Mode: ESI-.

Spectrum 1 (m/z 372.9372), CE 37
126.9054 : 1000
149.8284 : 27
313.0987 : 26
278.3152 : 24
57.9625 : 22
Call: Reads as inorganic or metal-containing ion. RT 1121 s.

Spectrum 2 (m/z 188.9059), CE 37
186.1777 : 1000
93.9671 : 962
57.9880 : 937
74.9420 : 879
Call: Reads as inorganic or metal-containing ion. RT 1074 s.

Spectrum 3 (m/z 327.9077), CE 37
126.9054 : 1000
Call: Reads as inorganic or metal-containing ion. RT 1170 s.

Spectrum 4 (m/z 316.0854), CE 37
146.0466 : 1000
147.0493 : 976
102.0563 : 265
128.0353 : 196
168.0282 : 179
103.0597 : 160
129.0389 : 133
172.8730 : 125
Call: Candidate ion formulas, none certain: C13H18NO6S- (83% of fragment height). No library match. RT 1070 s.

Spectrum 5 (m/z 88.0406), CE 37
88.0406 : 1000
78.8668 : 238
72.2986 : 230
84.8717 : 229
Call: Tentative composition C3H6NO2-. May be an in-source fragment. RT 1074 s.

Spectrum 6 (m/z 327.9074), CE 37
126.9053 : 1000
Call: Reads as inorganic or metal-containing ion. RT 1146 s.

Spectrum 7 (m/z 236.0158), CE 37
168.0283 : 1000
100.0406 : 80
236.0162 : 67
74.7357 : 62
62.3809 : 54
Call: Likely salt cluster ion: C6H8NO6Na2-. RT 1155 s.

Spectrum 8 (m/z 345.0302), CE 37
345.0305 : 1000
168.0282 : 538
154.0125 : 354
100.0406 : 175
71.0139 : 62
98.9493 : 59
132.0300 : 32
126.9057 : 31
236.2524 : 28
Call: No formula scored well. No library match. RT 1079 s.

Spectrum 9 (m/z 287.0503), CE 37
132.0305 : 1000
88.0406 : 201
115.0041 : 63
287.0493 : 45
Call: No formula scored well. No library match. RT 1078 s.

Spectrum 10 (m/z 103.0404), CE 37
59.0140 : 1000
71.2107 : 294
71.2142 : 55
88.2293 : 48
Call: Ion formula C4H7O3-; adduct and structure open. This scan alone may not settle the call. RT 1120 s.
Annotated peaks: 59.0140 C2H3O2- loss of C2H4O

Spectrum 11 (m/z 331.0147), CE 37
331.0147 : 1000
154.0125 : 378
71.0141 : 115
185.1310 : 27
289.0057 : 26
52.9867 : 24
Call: Candidate ion formulas, none certain: C12H13O7P2- (78% of fragment height). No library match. RT 1083 s.

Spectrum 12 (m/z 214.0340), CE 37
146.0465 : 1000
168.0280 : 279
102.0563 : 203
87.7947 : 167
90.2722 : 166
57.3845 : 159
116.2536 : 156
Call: Ion formula C6H9NNaO6-; adduct and structure open. This ion alone may not settle the call. RT 1140 s.
Annotated peaks: 102.0563 C4H8NO2- | 146.0465 C5H8NO4- loss of CHNaO2 | 168.0280 C5H7NNaO4- loss of CH2O2

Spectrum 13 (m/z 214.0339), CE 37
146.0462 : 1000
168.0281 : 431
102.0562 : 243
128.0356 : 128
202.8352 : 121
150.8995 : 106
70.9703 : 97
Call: Tentative composition C6H9NNaO6-. This ion alone may not settle the call. RT 1112 s.
Annotated peaks: 102.0562 C4H8NO2- | 128.0356 C5H6NO3- loss of CH3NaO3 | 146.0462 C5H8NO4- loss of CHNaO2 | 168.0281 C5H7NNaO4- loss of CH2O2

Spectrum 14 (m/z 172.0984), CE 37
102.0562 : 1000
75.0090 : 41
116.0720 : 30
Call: Likely formula C8H15NO3 ([M-H]-, ion C8H14NO3-). RT 1181 s.
Annotated peaks: 75.0090 C2H3O3- loss of C6H11N | 102.0562 C4H8NO2- loss of C4H6O

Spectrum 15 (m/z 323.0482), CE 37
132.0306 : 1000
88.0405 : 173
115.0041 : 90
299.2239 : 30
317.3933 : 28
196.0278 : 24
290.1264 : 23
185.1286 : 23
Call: Candidate ion formulas, none certain: C8H11N4O10- (68% of fragment height). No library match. RT 1075 s.

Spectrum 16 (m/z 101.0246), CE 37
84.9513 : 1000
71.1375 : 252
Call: Ion formula C4H5O3-; adduct and structure open. This ion alone may not settle the call. The spectrum may be mixed. RT 1188 s.

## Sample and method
Source: Mus musculus
Mass spectrometer: Thermo Q Exactive Plus Orbitrap
Study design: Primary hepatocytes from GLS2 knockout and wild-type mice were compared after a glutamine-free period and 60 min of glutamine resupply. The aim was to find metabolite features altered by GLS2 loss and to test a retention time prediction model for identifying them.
Sample metadata: time: 60 min after glutamine; treatment: 5 mM glutamine resupply after glutamine-free medium; material: primary hepatocytes; genotype: wild type; chromatography: Other; HILICpak VT50 2D column (150 mm x 2.0 mm, 5 µm particle size, Shodex, Japan)
Study: GLS2KO vs WT mouse hepatocytes
